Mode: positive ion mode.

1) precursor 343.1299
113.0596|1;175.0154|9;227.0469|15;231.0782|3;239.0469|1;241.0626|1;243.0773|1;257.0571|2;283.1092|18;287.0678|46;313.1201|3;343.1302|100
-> Precursor loses C4H8 to 287.0678, C2H4O2 to 283.1092. Formula candidates: C16H24O6P+, score 0.67; C21H20NaO3+, score 0.21. The first would be C16H23O6P as [M+H]+. Under C16H24O6P+: fragment formulas: 313.1201 C15H22O5P+, 287.0678 C12H16O6P+, 283.1092 C14H20O4P+, 257.0571 C11H14O5P+, 231.0782 C10H16O4P+, 227.0469 C10H12O4P+, 175.0154 C6H8O4P+. It comes off at 5.3 min.

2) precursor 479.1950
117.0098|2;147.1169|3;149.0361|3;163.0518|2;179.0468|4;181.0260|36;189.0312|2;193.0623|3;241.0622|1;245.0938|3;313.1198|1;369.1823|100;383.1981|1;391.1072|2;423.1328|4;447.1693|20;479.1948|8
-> Precursor loses CH4O to 447.1693. Formula candidates: C21H37O8P2+, score 0.41. It comes off at 5.4 min.

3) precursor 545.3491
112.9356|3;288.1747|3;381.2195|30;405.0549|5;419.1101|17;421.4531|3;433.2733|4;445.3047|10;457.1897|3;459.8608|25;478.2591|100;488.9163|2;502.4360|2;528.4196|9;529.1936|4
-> Tentative composition C31H50N2O4P+. Another ion of the same compound would help confirm this. Much of the strong signal is not assigned to this ion. It comes off at 5.4 min.

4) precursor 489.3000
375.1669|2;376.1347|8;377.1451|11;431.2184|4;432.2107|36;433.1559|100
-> Tentative composition C27H46NaO4S+. Much of the strong signal is not assigned to this ion. It comes off at 5.5 min.

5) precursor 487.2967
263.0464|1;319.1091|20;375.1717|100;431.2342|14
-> Tentatively CC(C)(C)c1cc2c(c(C(C)(C)C)c1)OP(=O)(O)Oc1c(cc(C(C)(C)C)cc1C(C)(C)C)C2 (C29H43O4P, [M+H]+). Confidence 0.54. It comes off at 5.6 min.
Possible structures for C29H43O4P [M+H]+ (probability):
CC(C)(C)c1cc2c(c(C(C)(C)C)c1)OP(=O)(O)Oc1c(cc(C(C)(C)C)cc1C(C)(C)C)C2 0.54
CC(C)(C)c1ccc2c(C(C)(C)C)c1Cc1c(C(C)(C)C)ccc(c1C(C)(C)C)OP(=O)(O)O2 0.04
COP1(=O)Oc2c(cc(C(C)(C)C)cc2C(C)(C)C)-c2cc(C(C)(C)C)cc(C(C)(C)C)c2O1 0.04
CC(C)(C)c1cc2c(c(C(C)(C)C)c1)Cc1c(cc(C(C)(C)C)cc1C(C)(C)C)OP(=O)(O)O2 0.04
none of these 0.34
Peak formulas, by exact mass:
m/z 431.2342 C25H36O4P+ (C4H8 lost)
m/z 375.1717 C21H28O4P+
m/z 319.1091 C17H20O4P+

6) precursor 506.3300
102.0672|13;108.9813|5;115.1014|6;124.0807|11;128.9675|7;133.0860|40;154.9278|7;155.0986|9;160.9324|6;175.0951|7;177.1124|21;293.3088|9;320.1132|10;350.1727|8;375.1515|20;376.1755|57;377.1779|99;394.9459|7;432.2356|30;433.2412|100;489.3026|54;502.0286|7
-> Precursor loses NH3 to 489.3026. Low-mass fragments fit 133.0860 C6H13O3+. It comes off at 5.7 min.

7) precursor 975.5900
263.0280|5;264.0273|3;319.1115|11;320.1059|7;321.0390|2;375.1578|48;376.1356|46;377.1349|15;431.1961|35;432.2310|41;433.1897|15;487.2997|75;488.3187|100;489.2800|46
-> Tentative composition C58H87O8P2+. The selected precursor is its M+2 isotope peak. Confidence 0.73. It comes off at 5.8 min.

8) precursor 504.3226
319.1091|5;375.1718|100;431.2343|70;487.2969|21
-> Tentative composition C29H47NO4P+. Confidence 0.59. It comes off at 6.0 min.
Possible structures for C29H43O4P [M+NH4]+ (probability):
CC(C)(C)c1cc2c(c(C(C)(C)C)c1)OP(=O)(O)Oc1c(cc(C(C)(C)C)cc1C(C)(C)C)C2 0.47
none of these 0.53
Peak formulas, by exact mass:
m/z 487.2969 C29H44O4P+ (NH3 lost)
m/z 431.2343 C25H36O4P+ (C4H11N lost)
m/z 375.1718 C21H28O4P+
m/z 319.1091 C17H20O4P+

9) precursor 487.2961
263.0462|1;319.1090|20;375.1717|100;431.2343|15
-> Tentatively CC(C)(C)c1cc2c(c(C(C)(C)C)c1)OP(=O)(O)Oc1c(cc(C(C)(C)C)cc1C(C)(C)C)C2 (C29H43O4P, [M+H]+). Likely class: Organic phosphoric acids and derivatives. Confidence 0.54. It comes off at 6.0 min.
Possible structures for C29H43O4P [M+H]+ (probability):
CC(C)(C)c1cc2c(c(C(C)(C)C)c1)OP(=O)(O)Oc1c(cc(C(C)(C)C)cc1C(C)(C)C)C2 0.54
CC(C)(C)c1ccc2c(C(C)(C)C)c1Cc1c(C(C)(C)C)ccc(c1C(C)(C)C)OP(=O)(O)O2 0.04
COP1(=O)Oc2c(cc(C(C)(C)C)cc2C(C)(C)C)-c2cc(C(C)(C)C)cc(C(C)(C)C)c2O1 0.04
CC(C)(C)c1cc2c(c(C(C)(C)C)c1)Cc1c(cc(C(C)(C)C)cc1C(C)(C)C)OP(=O)(O)O2 0.04
none of these 0.34
Peak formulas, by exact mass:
m/z 431.2343 C25H36O4P+ (C4H8 lost)
m/z 375.1717 C21H28O4P+
m/z 319.1090 C17H20O4P+

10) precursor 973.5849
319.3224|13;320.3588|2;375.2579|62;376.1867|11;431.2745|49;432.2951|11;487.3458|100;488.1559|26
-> Tentative composition C58H87O8P2+. This scan alone may not settle the call. Confidence 0.82. It comes off at 6.0 min.
Possible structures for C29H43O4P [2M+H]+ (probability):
CC(C)(C)c1cc2c(c(C(C)(C)C)c1)OP(=O)(O)Oc1c(cc(C(C)(C)C)cc1C(C)(C)C)C2 0.30
none of these 0.70
Peak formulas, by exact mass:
m/z 487.3458 C27H53O3P2+

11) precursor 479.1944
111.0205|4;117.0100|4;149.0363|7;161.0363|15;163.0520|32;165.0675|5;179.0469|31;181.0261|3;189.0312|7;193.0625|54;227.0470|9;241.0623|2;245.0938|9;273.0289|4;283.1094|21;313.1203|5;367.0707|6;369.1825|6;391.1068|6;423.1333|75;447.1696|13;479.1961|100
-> Tentative composition C21H37O8P2+. Confidence 0.58. It comes off at 6.1 min.
Peak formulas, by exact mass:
m/z 479.1961 C21H37O8P2+ precursor
m/z 447.1696 C20H33O7P2+ (CH4O lost)
m/z 423.1333 C17H29O8P2+ (C4H8 lost)
m/z 391.1068 C16H25O7P2+ (C5H12O lost)
m/z 369.1825 C19H30O5P+
m/z 367.0707 C13H21O8P2+
m/z 313.1203 C15H22O5P+
m/z 283.1094 C14H20O4P+
m/z 273.0289 C7H15O7P2+
m/z 245.0938 C11H18O4P+
m/z 227.0470 C10H12O4P+
m/z 193.0625 C7H14O4P+
m/z 189.0312 C7H10O4P+
m/z 181.0261 C5H10O5P+
m/z 179.0469 C6H12O4P+
m/z 165.0675 C6H14O3P+
m/z 163.0520 C6H12O3P+
m/z 161.0363 C6H10O3P+
m/z 149.0363 C5H10O3P+
m/z 111.0205 C2H8O3P+

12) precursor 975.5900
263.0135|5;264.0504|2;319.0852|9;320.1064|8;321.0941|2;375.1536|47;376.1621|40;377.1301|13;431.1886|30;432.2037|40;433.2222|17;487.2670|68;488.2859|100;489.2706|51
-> Tentative composition C58H87O8P2+. The selected precursor is its M+2 isotope peak. It comes off at 6.2 min.

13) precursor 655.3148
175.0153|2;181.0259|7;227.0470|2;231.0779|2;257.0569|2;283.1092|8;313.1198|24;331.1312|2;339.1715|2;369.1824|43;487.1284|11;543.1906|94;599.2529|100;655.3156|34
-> Precursor loses C4H8 to 599.2529. Formula candidates: C40H44N2NaO5+, score 0.18. It comes off at 6.2 min.

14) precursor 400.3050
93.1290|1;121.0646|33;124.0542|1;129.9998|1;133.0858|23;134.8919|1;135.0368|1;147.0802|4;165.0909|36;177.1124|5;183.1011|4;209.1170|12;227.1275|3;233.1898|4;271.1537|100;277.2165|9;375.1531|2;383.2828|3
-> Tentatively Triton X-45(n=4), CC(C)(C)CC(C)(C)c1ccc(OCCOCCOCCOCCO)cc1 (C22H38O5, [M+NH4]+). Confidence 0.62. It comes off at 6.3 min.
Possible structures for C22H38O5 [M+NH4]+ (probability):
Triton X-45(n=4), CC(C)(C)CC(C)(C)c1ccc(OCCOCCOCCOCCO)cc1 0.62
CCCCCC(C)(C)c1ccc(OCCOCCOCCOCCO)cc1 0.04
none of these 0.34
Peak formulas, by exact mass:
m/z 271.1537 C14H23O5+
m/z 209.1170 C12H17O3+
m/z 165.0909 C10H13O2+
m/z 121.0646 C8H9O+

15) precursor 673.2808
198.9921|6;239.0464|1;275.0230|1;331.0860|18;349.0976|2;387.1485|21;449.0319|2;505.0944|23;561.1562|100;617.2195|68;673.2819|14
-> Precursor loses C4H8 to 617.2195. Formula candidates: C33H46NaO13+, score 0.51. The first would be C33H46O13 as [M+Na]+. Under C33H46NaO13+: peaks explained: 617.2195 C29H38NaO13+, 561.1562 C25H30NaO13+, 505.0944 C21H22NaO13+, 387.1485 C14H27O12+, 331.0860 C10H19O12+. It comes off at 6.3 min.

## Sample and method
Species: Homo sapiens
Mass spectrometer: LTQ Velos ETD
Study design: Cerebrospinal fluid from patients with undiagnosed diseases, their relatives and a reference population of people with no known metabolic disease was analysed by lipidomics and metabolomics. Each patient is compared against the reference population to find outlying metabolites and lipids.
Material: cerebrospinal fluid
Method: LC-MS/MS lipidomics, positive mode
Clinical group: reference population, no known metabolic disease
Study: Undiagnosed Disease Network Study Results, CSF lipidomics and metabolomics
Keywords: metabolomics, lipidomics, rare disease, cerebrospinal fluid, undiagnosed diseases
